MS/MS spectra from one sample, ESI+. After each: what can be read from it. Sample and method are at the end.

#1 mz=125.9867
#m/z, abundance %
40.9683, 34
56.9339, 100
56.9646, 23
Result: Reads as inorganic or metal-containing ion. A better scan would help confirm this. Estimated probability 0.65. Retention time: 0.1 min.

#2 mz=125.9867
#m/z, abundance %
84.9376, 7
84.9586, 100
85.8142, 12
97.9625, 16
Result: Reads as inorganic or metal-containing ion. A better scan would help confirm this. Estimated probability 0.76. Retention time: 0.7 min.

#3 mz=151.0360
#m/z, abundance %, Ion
66.0185, 49, 
68.9819, 32, 
70.0649, 1, 
82.0129, 2, 
110.0081, 100, CH4NO5+ (loss of C2H3N)
Result: Ion formula probably C3H7N2O5+. This ion alone may not settle the call. Estimated probability 0.71. Retention time: 0.9 min.

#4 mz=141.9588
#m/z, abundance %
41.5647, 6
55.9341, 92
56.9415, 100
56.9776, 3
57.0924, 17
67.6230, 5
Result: Reads as inorganic or metal-containing ion. A better scan would help confirm this. Estimated probability 0.64. Retention time: 0.1 min.

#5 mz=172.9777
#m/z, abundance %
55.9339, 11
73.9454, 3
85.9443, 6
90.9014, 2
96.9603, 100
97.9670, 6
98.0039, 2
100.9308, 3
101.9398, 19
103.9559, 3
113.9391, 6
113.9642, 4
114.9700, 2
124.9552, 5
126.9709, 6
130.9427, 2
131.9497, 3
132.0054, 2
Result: Reads as inorganic or metal-containing ion. Estimated probability 0.80. Retention time: 0.3 min.

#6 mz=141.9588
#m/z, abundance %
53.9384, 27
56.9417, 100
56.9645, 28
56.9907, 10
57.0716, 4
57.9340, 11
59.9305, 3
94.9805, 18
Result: Reads as inorganic or metal-containing ion. A better scan would help confirm this. Estimated probability 0.63. Retention time: 0.3 min.

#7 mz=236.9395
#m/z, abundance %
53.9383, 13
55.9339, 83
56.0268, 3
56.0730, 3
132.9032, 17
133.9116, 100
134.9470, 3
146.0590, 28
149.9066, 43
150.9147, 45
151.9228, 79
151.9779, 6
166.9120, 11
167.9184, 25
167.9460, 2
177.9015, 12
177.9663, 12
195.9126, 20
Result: Reads as inorganic or metal-containing ion. Estimated probability 0.80. Retention time: 0.1 min.

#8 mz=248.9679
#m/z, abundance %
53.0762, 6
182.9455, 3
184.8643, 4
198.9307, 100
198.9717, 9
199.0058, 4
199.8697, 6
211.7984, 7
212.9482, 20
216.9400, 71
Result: Reads as inorganic or metal-containing ion. Estimated probability 0.80. Retention time: 0.8 min.

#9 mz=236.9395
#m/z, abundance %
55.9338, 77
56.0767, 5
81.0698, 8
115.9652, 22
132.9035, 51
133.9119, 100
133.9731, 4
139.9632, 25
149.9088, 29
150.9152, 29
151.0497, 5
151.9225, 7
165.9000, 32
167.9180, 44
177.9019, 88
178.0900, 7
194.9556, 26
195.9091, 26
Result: Reads as inorganic or metal-containing ion. Estimated probability 0.80. Retention time: 0.7 min.

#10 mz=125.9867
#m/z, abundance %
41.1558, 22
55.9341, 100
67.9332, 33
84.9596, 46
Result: Reads as inorganic or metal-containing ion. A better scan would help confirm this. Estimated probability 0.73. Retention time: 0.9 min.

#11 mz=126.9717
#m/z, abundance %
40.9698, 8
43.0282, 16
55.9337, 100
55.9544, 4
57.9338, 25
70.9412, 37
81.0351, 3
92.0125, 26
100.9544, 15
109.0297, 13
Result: Ion formula probably C3H5Cl2O+. A better scan would help confirm this. Some main peaks are unassigned, so the spectrum may be mixed. Retention time: 0.7 min.

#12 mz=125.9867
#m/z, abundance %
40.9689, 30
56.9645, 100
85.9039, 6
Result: Reads as inorganic or metal-containing ion. A better scan would help confirm this. Estimated probability 0.71. Retention time: 0.7 min.

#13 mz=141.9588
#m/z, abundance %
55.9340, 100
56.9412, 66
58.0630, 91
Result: Reads as inorganic or metal-containing ion. A better scan would help confirm this. Estimated probability 0.58. Retention time: 0.6 min.

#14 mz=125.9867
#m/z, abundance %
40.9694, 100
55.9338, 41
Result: Reads as inorganic or metal-containing ion. A better scan would help confirm this. Estimated probability 0.59. Retention time: 0.4 min.

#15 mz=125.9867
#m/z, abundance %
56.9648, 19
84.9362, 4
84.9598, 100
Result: Reads as inorganic or metal-containing ion. Estimated probability 0.80. Retention time: 0.5 min.

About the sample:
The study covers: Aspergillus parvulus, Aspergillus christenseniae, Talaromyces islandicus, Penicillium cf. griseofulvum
Instrument: 6545 Q-TOF LC/MS
Dataset: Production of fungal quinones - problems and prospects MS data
Keywords: Penicillium, quinones, toluquinone, terreic acid, anthraquinones
